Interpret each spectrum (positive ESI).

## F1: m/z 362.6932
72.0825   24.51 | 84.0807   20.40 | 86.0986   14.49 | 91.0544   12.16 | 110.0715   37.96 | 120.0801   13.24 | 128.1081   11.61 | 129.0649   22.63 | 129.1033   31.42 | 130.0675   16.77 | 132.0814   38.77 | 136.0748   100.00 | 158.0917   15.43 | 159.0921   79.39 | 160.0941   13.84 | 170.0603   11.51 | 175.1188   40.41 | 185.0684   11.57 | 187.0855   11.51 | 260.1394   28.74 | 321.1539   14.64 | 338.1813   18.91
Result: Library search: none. No confident formula. Fragments with one fitting formula: 159.0921 C10H11N2+, 110.0715 C5H8N3+, 91.0544 C7H7+, 84.0807 C5H10N+. Often a marker: 159.0921 (tryptophan immonium), 110.0715 (histidine immonium), 84.0807 (lysine or pipecolate immonium); isomers are possible. RT 208 s.

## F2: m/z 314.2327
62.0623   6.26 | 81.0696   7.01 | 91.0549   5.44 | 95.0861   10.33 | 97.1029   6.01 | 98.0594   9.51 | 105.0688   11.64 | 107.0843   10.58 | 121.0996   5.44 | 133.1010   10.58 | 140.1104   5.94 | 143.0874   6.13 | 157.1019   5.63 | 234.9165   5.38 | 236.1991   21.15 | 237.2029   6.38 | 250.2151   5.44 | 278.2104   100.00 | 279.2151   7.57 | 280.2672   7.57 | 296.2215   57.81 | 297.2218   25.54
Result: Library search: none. No confident formula. Precursor loses H2O to 296.2215. Fragments with one fitting formula: 95.0861 C7H11+, 81.0696 C6H9+. RT 321 s.

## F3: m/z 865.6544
255.2043   4.74 | 271.2061   4.55 [C19H27O+] | 379.2995   19.15 [C27H39O+] | 380.3063   5.41 | 397.3109   100.00 [C27H41O2+] | 398.3136   25.02 | 399.3150   5.26 | 415.3202   83.40 [C27H43O3+] | 416.3239   30.59 | 417.3227   8.57 | 433.3303   21.15 [C27H45O4+] | 434.3297   6.03 | 489.2840   7.51 [C28H41O7+]
Result: Ion formula probably C54H89O8+. Class: Steroids and steroid derivatives. RT 415 s.

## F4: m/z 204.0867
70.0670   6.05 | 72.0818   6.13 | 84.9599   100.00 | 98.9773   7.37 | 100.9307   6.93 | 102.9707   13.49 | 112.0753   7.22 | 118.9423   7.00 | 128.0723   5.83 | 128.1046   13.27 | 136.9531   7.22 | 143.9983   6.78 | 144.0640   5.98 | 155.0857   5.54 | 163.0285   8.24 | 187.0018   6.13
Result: Ion formula probably C8H14NO5+. Another ion of the same compound would help confirm this. Much of the strong signal is not assigned to this ion. RT 20 s.

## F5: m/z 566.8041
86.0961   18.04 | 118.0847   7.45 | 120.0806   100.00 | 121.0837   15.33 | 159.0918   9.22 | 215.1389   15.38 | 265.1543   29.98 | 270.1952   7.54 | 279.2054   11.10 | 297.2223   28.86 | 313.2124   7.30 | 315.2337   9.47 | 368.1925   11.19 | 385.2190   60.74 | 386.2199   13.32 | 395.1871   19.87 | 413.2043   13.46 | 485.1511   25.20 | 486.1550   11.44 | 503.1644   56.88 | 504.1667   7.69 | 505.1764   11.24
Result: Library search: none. No confident formula. Fragments with one fitting formula: 159.0918 C10H11N2+, 120.0806 C8H10N+, 86.0961 C5H12N+. Often a marker: 120.0806 (phenylalanine immonium), 86.0961 (leucine or isoleucine immonium); isomers are possible. RT 252 s.

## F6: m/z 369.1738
93.0698   12.00 [C7H9+] | 105.0699   21.72 [C8H9+] | 107.0861   17.25 [C8H11+] | 119.0861   10.72 [C9H11+] | 131.0851   10.72 [C10H11+] | 133.1019   18.65 [C10H13+] | 135.1165   14.71 [C10H15+] | 143.0844   20.80 | 145.1008   45.43 [C11H13+] | 146.1038   19.40 | 147.1162   31.45 [C11H15+] | 157.1007   23.95 [C12H13+] | 159.1171   41.21 [C12H15+] | 161.1331   12.74 [C12H17+] | 183.1160   14.98 [C14H15+] | 197.1323   16.59 [C15H17+] | 211.1474   11.69 [C16H19+] | 253.1951   100.00 | 254.1971   15.28 | 271.2051   14.01 [C19H27O+] | 351.1607   27.49 | 353.2519   17.86
Result: Composition C19H29O5S+; not identified further. Class: Steroids and steroid derivatives. RT 280 s.

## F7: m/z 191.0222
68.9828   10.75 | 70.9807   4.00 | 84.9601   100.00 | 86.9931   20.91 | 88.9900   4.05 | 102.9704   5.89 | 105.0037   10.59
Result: Reads as inorganic or metal-containing ion. This scan alone may not settle the call. RT 13 s.

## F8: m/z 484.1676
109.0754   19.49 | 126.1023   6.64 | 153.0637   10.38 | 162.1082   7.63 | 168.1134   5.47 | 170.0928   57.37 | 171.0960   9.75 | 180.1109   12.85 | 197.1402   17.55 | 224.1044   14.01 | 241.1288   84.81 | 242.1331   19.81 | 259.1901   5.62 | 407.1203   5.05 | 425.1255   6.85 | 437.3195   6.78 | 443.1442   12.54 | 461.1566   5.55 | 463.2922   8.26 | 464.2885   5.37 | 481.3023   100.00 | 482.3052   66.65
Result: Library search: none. No confident formula. Fragments with one fitting formula: 170.0928 C7H12N3O2+, 168.1134 C8H14N3O+, 126.1023 C6H12N3+. RT 281 s.

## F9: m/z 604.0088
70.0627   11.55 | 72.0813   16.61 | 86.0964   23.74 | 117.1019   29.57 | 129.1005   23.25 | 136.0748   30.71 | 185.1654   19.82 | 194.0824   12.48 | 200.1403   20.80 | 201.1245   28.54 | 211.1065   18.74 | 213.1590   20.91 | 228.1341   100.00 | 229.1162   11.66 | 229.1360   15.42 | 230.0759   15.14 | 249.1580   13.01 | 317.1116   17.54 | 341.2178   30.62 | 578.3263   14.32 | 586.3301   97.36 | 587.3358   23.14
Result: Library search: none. No confident formula. Fragments with one fitting formula: 117.1019 C5H13N2O+, 86.0964 C5H12N+, 72.0813 C4H10N+. Often a marker: 86.0964 (leucine or isoleucine immonium); isomers are possible. RT 224 s.

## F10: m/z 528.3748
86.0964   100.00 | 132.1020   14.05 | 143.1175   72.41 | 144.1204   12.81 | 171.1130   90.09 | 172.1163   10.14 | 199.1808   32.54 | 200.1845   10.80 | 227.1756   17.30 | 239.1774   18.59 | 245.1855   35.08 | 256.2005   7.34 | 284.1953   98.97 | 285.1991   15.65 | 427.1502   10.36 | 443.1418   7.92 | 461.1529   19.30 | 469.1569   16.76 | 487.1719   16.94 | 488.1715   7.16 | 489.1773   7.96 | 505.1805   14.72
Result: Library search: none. No confident formula. Fragments with one fitting formula: 171.1130 C8H15N2O2+, 143.1175 C7H15N2O+, 132.1020 C6H14NO2+, 86.0964 C5H12N+. Often a marker: 86.0964 (leucine or isoleucine immonium); isomers are possible. RT 278 s.

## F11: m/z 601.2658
165.0936   5.11 | 180.1010   4.86 | 285.1234   16.59 [C16H17N2O3+] | 287.1357   4.67 [C11H19N4O5+] | 299.1389   100.00 [C17H19N2O3+] | 300.1436   18.23 | 301.1554   37.13 [C17H21N2O3+] | 302.1601   7.79 | 303.1393   7.10 | 305.1453   4.27 [C11H21N4O6+] | 313.1553   5.96 [C18H21N2O3+] | 468.2155   9.23 | 476.2271   11.87 [C23H32N4O7+•] | 477.2199   4.77 | 544.3126   5.16 | 598.3180   5.26
Result: Ion C33H37N4O7+, likely [M+H]+ of C33H36N4O7; structure open. Class: Tetrapyrroles and derivatives. RT 333 s.

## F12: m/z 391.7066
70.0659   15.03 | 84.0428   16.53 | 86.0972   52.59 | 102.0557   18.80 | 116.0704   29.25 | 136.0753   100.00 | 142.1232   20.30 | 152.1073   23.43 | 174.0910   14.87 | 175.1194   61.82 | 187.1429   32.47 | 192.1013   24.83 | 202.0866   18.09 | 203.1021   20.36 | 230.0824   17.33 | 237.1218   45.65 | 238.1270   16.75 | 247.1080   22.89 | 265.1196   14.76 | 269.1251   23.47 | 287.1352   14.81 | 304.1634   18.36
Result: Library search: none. No confident formula. Fragments with one fitting formula: 152.1073 C9H14NO+, 142.1232 C8H16NO+, 136.0753 C8H10NO+, 116.0704 C5H10NO2+. Often a marker: 136.0753 (tyrosine immonium); isomers are possible. RT 187 s.

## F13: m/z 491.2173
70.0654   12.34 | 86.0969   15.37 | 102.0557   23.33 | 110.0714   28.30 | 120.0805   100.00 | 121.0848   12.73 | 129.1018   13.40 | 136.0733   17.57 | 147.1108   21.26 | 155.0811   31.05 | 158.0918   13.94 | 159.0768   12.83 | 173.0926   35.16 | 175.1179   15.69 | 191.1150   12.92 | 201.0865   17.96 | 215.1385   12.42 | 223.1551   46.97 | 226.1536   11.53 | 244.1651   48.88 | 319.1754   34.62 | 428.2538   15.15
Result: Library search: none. Candidate ion formulas, none certain: C20H35N4O8S+ 0.10. Fragments with one fitting formula: 173.0926 C7H13N2O3+, 159.0768 C6H11N2O3+, 158.0918 C6H12N3O2+, 155.0811 C7H11N2O2+, 129.1018 C6H13N2O+, 120.0805 C8H10N+, 110.0714 C5H8N3+, 86.0969 C5H12N+, 70.0654 C4H8N+. Often a marker: 120.0805 (phenylalanine immonium), 110.0714 (histidine immonium), 86.0969 (leucine or isoleucine immonium); isomers are possible. RT 187 s.

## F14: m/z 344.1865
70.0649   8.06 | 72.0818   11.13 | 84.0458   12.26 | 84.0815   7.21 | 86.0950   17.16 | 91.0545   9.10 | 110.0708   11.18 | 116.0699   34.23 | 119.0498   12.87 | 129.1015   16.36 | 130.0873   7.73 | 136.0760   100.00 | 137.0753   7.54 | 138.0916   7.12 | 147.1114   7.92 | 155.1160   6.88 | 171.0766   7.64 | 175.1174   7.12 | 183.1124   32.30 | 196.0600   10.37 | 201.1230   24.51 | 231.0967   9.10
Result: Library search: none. No confident formula. Fragments with one fitting formula: 138.0916 C8H12NO+, 136.0760 C8H10NO+, 110.0708 C5H8N3+, 91.0545 C7H7+, 70.0649 C4H8N+. Often a marker: 136.0760 (tyrosine immonium); isomers are possible. RT 181 s.

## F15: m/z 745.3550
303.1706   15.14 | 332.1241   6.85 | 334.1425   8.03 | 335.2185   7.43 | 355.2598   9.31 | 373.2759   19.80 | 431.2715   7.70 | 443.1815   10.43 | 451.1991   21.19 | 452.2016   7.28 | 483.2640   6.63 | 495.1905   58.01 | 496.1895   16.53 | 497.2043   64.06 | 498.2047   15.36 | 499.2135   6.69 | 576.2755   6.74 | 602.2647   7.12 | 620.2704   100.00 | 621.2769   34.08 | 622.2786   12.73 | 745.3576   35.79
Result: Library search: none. Candidate ion formulas, none certain: C39H57N2O8S2+ 0.13. RT 307 s.

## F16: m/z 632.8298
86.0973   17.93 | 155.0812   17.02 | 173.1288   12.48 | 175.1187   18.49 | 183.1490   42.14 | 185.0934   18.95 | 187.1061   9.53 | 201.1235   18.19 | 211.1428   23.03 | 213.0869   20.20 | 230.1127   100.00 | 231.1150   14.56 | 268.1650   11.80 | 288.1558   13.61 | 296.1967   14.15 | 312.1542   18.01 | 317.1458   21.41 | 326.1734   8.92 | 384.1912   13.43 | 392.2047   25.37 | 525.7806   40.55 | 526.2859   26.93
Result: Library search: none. No confident formula. Fragments with one fitting formula: 173.1288 C8H17N2O2+, 155.0812 C7H11N2O2+. RT 212 s.

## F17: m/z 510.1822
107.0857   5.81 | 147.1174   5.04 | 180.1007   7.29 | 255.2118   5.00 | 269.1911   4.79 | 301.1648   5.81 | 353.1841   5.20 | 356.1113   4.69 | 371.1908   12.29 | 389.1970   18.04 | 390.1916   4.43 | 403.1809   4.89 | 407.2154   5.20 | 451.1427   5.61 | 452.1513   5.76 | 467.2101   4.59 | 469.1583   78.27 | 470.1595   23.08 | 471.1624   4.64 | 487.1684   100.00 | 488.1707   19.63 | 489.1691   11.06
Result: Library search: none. No confident formula. Fragments with one fitting formula: 147.1174 C11H15+, 107.0857 C8H11+. RT 287 s.

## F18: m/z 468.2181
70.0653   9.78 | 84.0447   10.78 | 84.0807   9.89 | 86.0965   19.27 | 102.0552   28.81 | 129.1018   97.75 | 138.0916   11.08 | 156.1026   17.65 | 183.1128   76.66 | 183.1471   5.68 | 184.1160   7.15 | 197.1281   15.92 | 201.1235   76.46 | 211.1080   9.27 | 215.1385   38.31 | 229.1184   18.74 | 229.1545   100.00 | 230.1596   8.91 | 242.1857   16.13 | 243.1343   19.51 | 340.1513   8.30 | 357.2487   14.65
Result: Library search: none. Candidate ion formulas, none certain: C18H34N3O11+ 0.31. Fragments with one fitting formula: 138.0916 C8H12NO+, 129.1018 C6H13N2O+, 102.0552 C4H8NO2+, 86.0965 C5H12N+, 84.0807 C5H10N+, 84.0447 C4H6NO+, 70.0653 C4H8N+. Often a marker: 86.0965 (leucine or isoleucine immonium); isomers are possible. RT 243 s.

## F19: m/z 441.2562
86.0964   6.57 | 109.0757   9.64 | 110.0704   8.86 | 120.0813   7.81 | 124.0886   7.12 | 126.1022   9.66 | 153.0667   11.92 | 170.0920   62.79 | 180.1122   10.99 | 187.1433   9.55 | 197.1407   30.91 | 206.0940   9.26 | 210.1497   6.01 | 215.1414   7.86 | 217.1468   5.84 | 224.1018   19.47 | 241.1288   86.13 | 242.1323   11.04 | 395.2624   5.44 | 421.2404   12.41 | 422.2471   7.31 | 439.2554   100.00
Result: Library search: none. No confident formula. Fragments with one fitting formula: 170.0920 C7H12N3O2+, 126.1022 C6H12N3+, 120.0813 C8H10N+, 109.0757 C6H9N2+, 86.0964 C5H12N+. RT 233 s.

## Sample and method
Species: Acinonyx jubatus
MS platform: maXis
Sample: material: feces; time: revert; health: healthy; method: C18 positive ESI maXis
Project: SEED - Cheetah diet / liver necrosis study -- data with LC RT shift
